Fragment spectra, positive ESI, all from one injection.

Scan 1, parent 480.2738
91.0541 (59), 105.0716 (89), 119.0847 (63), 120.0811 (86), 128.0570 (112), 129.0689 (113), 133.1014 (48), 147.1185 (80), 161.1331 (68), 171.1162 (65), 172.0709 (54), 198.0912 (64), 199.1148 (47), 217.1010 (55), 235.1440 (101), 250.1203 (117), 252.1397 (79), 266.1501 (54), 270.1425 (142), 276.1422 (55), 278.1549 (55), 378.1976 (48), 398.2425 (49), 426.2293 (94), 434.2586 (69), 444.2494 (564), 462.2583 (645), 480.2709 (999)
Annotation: Ion formula probably C29H38NO5+. Elutes at 301 s.

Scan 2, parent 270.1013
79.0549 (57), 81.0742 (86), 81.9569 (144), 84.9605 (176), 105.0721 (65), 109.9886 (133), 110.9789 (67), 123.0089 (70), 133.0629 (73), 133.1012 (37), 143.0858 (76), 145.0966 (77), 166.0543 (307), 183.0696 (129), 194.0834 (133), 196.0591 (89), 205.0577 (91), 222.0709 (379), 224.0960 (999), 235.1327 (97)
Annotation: Precursor loses CH2O2 to 224.0960. Small ions: 79.0549 C6H7+. Elutes at 204 s.

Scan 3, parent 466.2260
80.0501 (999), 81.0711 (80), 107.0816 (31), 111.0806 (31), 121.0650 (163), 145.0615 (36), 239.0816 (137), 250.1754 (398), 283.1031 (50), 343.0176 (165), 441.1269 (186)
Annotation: Small ions: 81.0711 C6H9+, 80.0501 C5H6N+. Elutes at 311 s.

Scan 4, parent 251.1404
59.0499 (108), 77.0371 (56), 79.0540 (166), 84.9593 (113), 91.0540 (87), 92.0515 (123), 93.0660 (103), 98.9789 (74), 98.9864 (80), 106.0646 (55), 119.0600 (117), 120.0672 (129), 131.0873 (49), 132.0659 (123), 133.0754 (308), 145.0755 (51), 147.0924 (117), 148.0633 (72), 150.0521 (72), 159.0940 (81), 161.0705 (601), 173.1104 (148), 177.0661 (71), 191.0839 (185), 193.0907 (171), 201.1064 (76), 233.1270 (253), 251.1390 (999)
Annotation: Small ions: 132.0659 C5H10NO3+, 59.0499 C3H7O+. Ranked ion formulas (unconfirmed): C13H19N2O3+ (60% of fragment height). Elutes at 143 s.

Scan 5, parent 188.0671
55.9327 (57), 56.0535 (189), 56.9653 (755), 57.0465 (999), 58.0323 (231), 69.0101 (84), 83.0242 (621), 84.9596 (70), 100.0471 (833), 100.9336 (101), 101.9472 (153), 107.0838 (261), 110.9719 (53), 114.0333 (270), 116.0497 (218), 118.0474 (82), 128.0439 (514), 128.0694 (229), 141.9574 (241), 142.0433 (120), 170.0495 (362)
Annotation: Small ions: 83.0242 C3H3N2O+. Elutes at 58 s.

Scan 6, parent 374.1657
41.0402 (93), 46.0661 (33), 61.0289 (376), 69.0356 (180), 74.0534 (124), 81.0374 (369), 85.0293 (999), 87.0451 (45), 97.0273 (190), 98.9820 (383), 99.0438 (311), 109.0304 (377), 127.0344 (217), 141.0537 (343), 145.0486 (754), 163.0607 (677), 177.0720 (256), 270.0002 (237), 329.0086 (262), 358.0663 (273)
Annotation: C13H28NO11+; most likely C13H24O11 as [M+NH4]+. No structure assigned. Class: Organooxygen compounds. Elutes at 57 s.
Peaks:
  61.0289 C2H5O2+
  85.0293 C4H5O2+
  87.0451 C4H7O2+
  97.0273 C5H5O2+
  99.0438 C5H7O2+
  141.0537 C7H9O3+
  145.0486 C6H9O4+
  163.0607 C6H11O5+

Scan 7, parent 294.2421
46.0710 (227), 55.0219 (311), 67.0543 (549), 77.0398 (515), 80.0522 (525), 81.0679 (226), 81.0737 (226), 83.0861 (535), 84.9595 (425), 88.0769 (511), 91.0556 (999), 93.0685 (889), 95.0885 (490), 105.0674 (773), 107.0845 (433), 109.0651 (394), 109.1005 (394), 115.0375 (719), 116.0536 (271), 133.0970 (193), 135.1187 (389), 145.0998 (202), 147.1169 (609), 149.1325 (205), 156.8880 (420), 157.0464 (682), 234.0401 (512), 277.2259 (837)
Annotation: Ion formula probably C18H32NO2+. Elutes at 236 s.

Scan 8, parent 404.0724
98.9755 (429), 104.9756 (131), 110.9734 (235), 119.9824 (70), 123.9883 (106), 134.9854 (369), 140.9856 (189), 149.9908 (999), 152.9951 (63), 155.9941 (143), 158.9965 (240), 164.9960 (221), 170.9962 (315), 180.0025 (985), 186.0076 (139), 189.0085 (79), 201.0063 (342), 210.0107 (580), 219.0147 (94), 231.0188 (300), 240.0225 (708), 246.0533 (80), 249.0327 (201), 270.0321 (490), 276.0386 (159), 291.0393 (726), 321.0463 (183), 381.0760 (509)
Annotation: Ranked ion formulas (unconfirmed): C15H16F2N3O6S+ (94% of fragment height). Elutes at 39 s.

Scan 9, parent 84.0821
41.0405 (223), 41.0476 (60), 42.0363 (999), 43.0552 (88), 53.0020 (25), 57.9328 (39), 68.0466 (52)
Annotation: Precursor loses C3H6 to 42.0363. Small ions: 43.0552 C3H7+. Elutes at 338 s.

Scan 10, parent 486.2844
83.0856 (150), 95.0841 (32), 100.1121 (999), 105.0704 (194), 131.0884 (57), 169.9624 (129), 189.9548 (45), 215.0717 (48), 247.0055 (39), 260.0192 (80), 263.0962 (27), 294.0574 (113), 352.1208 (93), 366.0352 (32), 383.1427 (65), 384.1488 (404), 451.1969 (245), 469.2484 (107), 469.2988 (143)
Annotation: Small ions: 105.0704 C8H9+, 100.1121 C6H14N+, 83.0856 C6H11+. Elutes at 331 s.

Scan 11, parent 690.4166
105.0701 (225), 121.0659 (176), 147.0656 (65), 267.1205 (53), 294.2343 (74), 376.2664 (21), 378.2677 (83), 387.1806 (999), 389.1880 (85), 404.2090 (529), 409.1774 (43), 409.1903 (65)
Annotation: Small ions: 121.0659 C8H9O+, 105.0701 C8H9+. Elutes at 329 s.

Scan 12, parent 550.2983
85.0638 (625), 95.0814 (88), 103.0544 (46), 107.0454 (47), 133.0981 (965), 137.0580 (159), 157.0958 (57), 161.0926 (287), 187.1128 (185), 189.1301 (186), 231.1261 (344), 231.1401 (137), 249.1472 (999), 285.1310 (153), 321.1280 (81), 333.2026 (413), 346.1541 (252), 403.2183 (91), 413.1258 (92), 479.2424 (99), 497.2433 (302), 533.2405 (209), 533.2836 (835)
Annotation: Ion formula probably C29H44NO9+. A better scan would help confirm this. Elutes at 296 s.

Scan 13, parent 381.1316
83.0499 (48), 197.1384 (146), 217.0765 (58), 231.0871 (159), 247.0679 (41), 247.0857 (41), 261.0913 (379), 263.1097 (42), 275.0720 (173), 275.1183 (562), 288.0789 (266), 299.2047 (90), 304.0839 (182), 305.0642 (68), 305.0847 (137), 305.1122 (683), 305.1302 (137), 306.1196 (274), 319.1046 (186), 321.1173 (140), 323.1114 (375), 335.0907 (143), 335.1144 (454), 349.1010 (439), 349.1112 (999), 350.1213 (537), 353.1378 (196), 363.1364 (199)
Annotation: Precursor loses CO to 353.1378, C2H6O to 335.0907. Elutes at 288 s.

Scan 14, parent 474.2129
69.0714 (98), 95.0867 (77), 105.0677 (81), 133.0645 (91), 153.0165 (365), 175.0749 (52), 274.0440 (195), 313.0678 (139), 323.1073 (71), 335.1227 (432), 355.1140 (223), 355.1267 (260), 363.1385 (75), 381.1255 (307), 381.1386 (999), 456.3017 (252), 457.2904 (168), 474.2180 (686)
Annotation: Small ions: 95.0867 C7H11+, 69.0714 C5H9+. Elutes at 322 s.

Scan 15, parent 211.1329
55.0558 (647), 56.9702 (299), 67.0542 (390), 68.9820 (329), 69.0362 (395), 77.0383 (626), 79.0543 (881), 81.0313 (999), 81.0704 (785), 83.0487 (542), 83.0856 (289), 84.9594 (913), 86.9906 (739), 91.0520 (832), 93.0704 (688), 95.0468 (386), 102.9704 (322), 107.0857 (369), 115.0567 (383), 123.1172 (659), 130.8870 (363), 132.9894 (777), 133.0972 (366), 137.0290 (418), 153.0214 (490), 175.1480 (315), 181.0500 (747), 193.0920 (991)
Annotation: Composition C12H19O3+; not identified further. Some main peaks are unassigned, so the spectrum may be mixed. Elutes at 224 s.

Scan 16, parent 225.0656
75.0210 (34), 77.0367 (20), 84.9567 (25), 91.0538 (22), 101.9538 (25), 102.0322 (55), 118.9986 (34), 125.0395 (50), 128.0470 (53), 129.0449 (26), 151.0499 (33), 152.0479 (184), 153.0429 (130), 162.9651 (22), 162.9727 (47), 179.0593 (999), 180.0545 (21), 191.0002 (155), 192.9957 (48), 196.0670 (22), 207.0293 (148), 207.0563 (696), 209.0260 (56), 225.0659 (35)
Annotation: Ion formula probably C13H9N2O2+. Another ion of the same compound would help confirm this. Elutes at 246 s.
Peaks:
  179.0593 C12H7N2+
  207.0563 C13H7N2O+
  225.0659 C13H9N2O2+ (precursor)

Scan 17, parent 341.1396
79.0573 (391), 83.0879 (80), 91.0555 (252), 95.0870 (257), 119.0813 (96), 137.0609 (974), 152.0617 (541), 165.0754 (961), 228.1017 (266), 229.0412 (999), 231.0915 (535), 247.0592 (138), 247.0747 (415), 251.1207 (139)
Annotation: Ion formula probably C20H21O5+. A better scan would help confirm this. Elutes at 340 s.
Peaks:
  91.0555 C7H7+
  95.0870 C7H11+
  137.0609 C8H9O2+
  165.0754 C6H13O5+
  247.0592 C13H11O5+
  247.0747 C17H11O2+

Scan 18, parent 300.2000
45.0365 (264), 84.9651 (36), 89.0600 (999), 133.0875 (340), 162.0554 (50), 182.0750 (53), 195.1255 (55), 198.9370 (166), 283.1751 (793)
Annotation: [M+NH4]+ of C12H26O7; best candidate, uncertain: Hexaethylene glycol, OCCOCCOCCOCCOCCOCCO. Class: Organooxygen compounds. Elutes at 135 s.
Chance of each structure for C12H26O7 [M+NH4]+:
  Hexaethylene glycol, OCCOCCOCCOCCOCCOCCO 0.68
  none of these 0.32
Peaks:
  89.0600 C4H9O2+
  133.0875 C6H13O3+
  283.1751 C12H27O7+

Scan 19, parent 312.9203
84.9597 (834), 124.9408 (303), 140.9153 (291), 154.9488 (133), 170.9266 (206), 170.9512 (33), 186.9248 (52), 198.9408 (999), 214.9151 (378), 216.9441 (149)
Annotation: Likely inorganic or metal-containing ion. Elutes at 35 s.

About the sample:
Mass spectrometer: TripleTOF 5600
Run type: pooled QC
Method: positive mode, TripleTOF 5600
Dataset: Nitrogen deposition soil samples
MassIVE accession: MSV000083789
